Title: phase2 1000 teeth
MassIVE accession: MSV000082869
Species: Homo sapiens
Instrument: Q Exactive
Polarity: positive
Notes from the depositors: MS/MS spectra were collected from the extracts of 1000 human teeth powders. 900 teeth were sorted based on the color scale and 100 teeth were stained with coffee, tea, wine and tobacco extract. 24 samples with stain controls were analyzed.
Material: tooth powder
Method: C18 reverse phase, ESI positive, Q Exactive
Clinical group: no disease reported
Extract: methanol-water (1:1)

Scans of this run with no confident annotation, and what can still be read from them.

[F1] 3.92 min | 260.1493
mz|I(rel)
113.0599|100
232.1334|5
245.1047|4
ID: Ion formula probably C12H22NO5+.
Assigned peaks: 113.0599: C6H9O2+
Candidates for C12H18O5 [M+NH4]+, with the chance of each: C=C(C)C(=O)OCCOCCOC(=O)C(=C)C 0.14; not listed 0.86

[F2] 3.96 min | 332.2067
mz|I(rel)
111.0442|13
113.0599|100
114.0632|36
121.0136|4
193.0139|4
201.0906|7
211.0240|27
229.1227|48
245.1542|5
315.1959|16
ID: Likely formula C16H26O6 ([M+NH4]+, ion C16H30NO6+). This scan alone may not settle the call.
Assigned peaks: 229.1227: C15H17O2+; 201.0906: C13H13O2+; 113.0599: C6H9O2+; 111.0442: C6H7O2+

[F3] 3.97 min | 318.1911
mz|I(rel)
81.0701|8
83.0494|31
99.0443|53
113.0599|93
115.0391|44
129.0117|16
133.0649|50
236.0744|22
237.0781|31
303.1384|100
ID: Ion formula probably C15H28NO6+. This scan alone may not settle the call.
Assigned peaks: 133.0649: C9H9O+; 115.0391: C5H7O3+; 113.0599: C6H9O2+; 99.0443: C5H7O2+; 83.0494: C5H7O+; 81.0701: C6H9+

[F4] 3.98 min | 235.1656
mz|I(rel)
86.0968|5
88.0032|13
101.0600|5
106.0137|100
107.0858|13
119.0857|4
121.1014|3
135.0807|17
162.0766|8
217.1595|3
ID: Likely formula C10H19NO4 ([M+NH4]+, ion C10H23N2O4+).
Assigned peaks: 162.0766: C6H12NO4+; 135.0807: C9H11O+; 107.0858: C8H11+; 106.0137: C2H4NO4+; 101.0600: C5H9O2+; 88.0032: C2H2NO3+; 86.0968: C5H12N+
Candidates for C10H19NO4 [M+NH4]+, with the chance of each: Di-tert-butyl-iminodicarboxylate, CC(C)(C)OC(=O)NC(=O)OC(C)(C)C 0.14; butyl N-butoxycarbonylcarbamate, CCCCOC(=O)NC(=O)OCCCC 0.03; not listed 0.83

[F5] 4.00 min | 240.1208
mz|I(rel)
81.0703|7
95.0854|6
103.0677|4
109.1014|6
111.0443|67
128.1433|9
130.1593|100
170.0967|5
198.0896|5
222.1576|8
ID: Ion formula probably C10H19NNaO4+. This scan alone may not settle the call.

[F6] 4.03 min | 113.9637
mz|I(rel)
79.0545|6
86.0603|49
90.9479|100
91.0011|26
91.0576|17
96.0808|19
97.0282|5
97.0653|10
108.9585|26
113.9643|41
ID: Unassigned.

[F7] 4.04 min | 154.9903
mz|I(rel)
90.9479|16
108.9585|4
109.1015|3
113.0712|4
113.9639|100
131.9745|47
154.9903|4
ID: Likely inorganic or metal-containing ion.

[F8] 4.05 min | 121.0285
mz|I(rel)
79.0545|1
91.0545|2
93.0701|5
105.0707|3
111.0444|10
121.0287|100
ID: Likely formula C7H4O2 ([M+H]+, ion C7H5O2+).

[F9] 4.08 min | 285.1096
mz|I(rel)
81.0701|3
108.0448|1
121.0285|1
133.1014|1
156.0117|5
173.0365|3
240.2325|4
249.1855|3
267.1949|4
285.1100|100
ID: Ion formula probably C15H18NaO4+. Another ion of the same compound would help confirm this.

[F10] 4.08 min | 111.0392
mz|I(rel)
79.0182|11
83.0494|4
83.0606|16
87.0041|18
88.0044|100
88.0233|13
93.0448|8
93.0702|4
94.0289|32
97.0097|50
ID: Unknown.

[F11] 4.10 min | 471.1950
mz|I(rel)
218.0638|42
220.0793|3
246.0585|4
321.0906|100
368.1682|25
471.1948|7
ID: Likely formula C25H30N2O5S ([M+H]+, ion C25H31N2O5S+). Class: Carboxylic acids and derivatives.
Assigned peaks: 471.1948: C25H31N2O5S+ precursor; 368.1682: C22H26NO2S+; 321.0906: C15H17N2O4S+; 218.0638: C12H12NOS+

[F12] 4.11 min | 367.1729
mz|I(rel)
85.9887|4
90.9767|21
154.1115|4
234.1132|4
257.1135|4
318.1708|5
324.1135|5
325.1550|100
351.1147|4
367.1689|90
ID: Ion formula probably C17H28NaO7+. Another ion of the same compound would help confirm this.

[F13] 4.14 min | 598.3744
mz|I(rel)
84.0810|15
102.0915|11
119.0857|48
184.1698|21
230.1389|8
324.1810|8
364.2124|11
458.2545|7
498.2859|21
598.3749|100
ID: Formula candidates: C35H52NO7+, score 0.71. Assuming C35H52NO7+: fragments: 498.2859 C29H40NO6+, 458.2545 C26H36NO6+, 364.2124 C20H30NO5+, 324.1810 C17H26NO5+, 230.1389 C11H20NO4+, 184.1698 C11H22NO+, 119.0857 C9H11+, 102.0915 C5H12NO+, 84.0810 C5H10N+.

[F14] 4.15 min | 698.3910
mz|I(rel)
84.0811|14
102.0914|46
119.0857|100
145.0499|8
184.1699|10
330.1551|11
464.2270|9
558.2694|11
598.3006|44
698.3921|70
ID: Formula candidates: C39H56NO10+, score 0.53. Assuming C39H56NO10+: peaks explained: 598.3006 C33H44NO9+, 558.2694 C30H40NO9+, 464.2270 C24H34NO8+, 330.1551 C15H24NO7+, 184.1699 C11H22NO+, 145.0499 C6H9O4+, 119.0857 C9H11+, 102.0914 C5H12NO+, 84.0811 C5H10N+.

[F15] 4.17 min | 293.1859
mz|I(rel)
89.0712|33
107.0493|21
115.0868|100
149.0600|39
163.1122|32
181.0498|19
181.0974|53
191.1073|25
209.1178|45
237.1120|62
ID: Ion formula probably C16H25N2O3+.
Assigned peaks: 209.1178: C12H17O3+; 191.1073: C12H15O2+; 181.0974: C9H13N2O2+; 163.1122: C11H15O+; 149.0600: C9H9O2+; 115.0868: C5H11N2O+; 107.0493: C7H7O+; 89.0712: C3H9N2O+

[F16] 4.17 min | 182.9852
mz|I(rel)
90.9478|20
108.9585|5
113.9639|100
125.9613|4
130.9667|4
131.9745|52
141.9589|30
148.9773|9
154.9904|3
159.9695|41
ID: Reads as iron adduct ion (FeC5H7N2O2+).

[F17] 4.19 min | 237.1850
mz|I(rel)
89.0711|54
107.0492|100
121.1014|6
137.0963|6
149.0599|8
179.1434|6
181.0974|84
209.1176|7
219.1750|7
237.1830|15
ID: Likely formula C15H24O2 ([M+H]+, ion C15H25O2+). Some main peaks are unassigned, so the spectrum may be mixed.

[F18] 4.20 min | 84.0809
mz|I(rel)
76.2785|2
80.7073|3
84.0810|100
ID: The ion is C5H10N+. This scan alone may not settle the call.

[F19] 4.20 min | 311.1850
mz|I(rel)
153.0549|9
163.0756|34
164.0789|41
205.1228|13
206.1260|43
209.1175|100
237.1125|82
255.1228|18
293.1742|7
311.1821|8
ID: Likely formula C17H26O5 ([M+H]+, ion C17H27O5+).
Assigned peaks: 311.1821: C17H27O5+ precursor; 293.1742: C17H25O4+; 255.1228: C13H19O5+; 237.1125: C13H17O4+; 209.1175: C12H17O3+; 205.1228: C13H17O2+; 163.0756: C10H11O2+; 153.0549: C8H9O3+

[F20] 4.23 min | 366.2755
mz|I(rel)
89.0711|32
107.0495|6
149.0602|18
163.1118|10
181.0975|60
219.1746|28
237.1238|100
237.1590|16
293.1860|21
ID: Likely CCC(=O)NNC(=O)CCc1cc(C(C)(C)C)c(O)c(C(C)(C)C)c1 (C20H32N2O3, [M+NH4]+).
Assigned peaks: 293.1860: C16H25N2O3+ (piece *c1cc(CCC(=O)NNC(=O)CC)cc(C(C)(C)C)c1O); 237.1590: C13H21N2O2+; 237.1238: C12H17N2O3+; 219.1746: C15H23O+ (piece *Cc1cc(C(C)(C)C)c(O)c(C(C)(C)C)c1); 181.0975: C9H13N2O2+; 163.1118: C11H15O+; 149.0602: C9H9O2+; 107.0495: C7H7O+ hydroxybenzyl; 89.0711: C3H9N2O+
Candidates for C20H32N2O3 [M+NH4]+, with the chance of each: CCC(=O)NNC(=O)CCc1cc(C(C)(C)C)c(O)c(C(C)(C)C)c1 0.75; not listed 0.25

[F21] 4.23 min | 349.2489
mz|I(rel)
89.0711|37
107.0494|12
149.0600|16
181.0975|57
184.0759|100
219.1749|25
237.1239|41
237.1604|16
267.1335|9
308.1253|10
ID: Formula candidates: C20H33N2O3+, score 0.57. Top candidate: [M+H]+ of C20H32N2O3. Assuming C20H33N2O3+: fragments: 237.1604 C13H21N2O2+, 237.1239 C12H17N2O3+, 219.1749 C15H23O+, 184.0759 C12H10NO+, 181.0975 C9H13N2O2+, 149.0600 C9H9O2+, 107.0494 C7H7O+, 89.0711 C3H9N2O+.

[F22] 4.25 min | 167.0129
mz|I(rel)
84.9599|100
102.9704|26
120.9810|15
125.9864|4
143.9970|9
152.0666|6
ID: Likely inorganic or metal-containing ion.

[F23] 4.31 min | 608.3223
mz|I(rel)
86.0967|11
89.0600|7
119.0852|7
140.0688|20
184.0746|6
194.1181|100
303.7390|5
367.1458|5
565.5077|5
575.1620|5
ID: Small ions: 119.0852 C9H11+, 89.0600 C4H9O2+, 86.0967 C5H12N+.

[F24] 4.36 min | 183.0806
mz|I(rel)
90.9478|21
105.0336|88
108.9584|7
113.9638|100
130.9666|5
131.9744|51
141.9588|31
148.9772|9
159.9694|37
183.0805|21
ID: Ion formula probably C13H11O+. Some main peaks are unassigned, so the spectrum may be mixed.

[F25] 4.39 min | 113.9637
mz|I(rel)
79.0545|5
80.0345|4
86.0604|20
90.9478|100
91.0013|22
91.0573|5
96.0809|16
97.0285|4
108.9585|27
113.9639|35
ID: No annotation.

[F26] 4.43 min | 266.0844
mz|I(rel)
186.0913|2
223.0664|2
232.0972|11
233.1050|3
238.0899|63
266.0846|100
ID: Likely metal adduct ion.

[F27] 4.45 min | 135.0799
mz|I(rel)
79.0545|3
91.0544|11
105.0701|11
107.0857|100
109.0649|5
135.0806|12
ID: Likely formula C9H10O ([M+H]+, ion C9H11O+). Class: Benzene and substituted derivatives.
Assigned peaks: 135.0806: C9H11O+ precursor; 109.0649: C7H9O+; 107.0857: C8H11+; 105.0701: C8H9+; 91.0544: C7H7+
Candidates for C9H10O [M+H]+, with the chance of each: 3,4-Dimethylbenzaldehyde, Cc1ccc(C=O)cc1C 0.15; 2,4-Dimethylbenzaldehyde, Cc1ccc(C=O)c(C)c1 0.07; 3,5-Dimethylbenzaldehyde, Cc1cc(C)cc(C=O)c1 0.04; not listed 0.74

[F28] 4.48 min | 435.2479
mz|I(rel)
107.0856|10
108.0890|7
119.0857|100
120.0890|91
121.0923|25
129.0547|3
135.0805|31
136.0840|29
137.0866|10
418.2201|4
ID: Small ions: 119.0857 C9H11+, 107.0856 C8H11+.

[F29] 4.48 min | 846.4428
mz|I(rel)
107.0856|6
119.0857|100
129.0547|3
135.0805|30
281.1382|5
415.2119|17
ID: Ion formula probably C48H64NO12+. Another ion of the same compound would help confirm this.
Assigned peaks: 415.2119: C24H31O6+; 281.1382: C15H21O5+; 135.0805: C9H11O+; 119.0857: C9H11+; 107.0856: C8H11+

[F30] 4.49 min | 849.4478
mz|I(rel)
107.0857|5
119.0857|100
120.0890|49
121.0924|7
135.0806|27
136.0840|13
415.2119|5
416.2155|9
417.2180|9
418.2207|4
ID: Small ions: 119.0857 C9H11+, 107.0857 C8H11+.

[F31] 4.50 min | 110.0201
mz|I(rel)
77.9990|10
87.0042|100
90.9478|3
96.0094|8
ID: Reads as magnesium adduct ion (MgC2H4N3O+). This scan alone may not settle the call.

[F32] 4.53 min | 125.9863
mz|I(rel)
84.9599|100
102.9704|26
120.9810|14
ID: Reads as calcium adduct ion (CaC3H4NO2+).

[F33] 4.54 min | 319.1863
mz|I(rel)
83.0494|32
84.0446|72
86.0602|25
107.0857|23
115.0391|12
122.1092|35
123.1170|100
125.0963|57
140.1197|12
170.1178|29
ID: Likely formula C14H23NO6 ([M+NH4]+, ion C14H27N2O6+). Another ion of the same compound would help confirm this.
Assigned peaks: 170.1178: C9H16NO2+; 125.0963: C8H13O+; 123.1170: C9H15+; 115.0391: C5H7O3+; 107.0857: C8H11+; 86.0602: C4H8NO+; 84.0446: C4H6NO+; 83.0494: C5H7O+

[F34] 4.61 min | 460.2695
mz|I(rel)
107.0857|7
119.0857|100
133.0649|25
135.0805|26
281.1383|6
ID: Tentatively N=C(N)c1ccc(OCCCC2CCN(CCCOc3ccc(C(=N)N)cc3)CC2)cc1 (C25H35N5O2, [M+Na]+). This scan alone may not settle the call.
Assigned peaks: 281.1383: C14H18N4NaO+; 135.0805: C9H11O+; 133.0649: C9H9O+; 119.0857: C9H11+; 107.0857: C8H11+
Candidates for C25H35N5O2 [M+Na]+, with the chance of each: N=C(N)c1ccc(OCCCC2CCN(CCCOc3ccc(C(=N)N)cc3)CC2)cc1 0.61; not listed 0.39
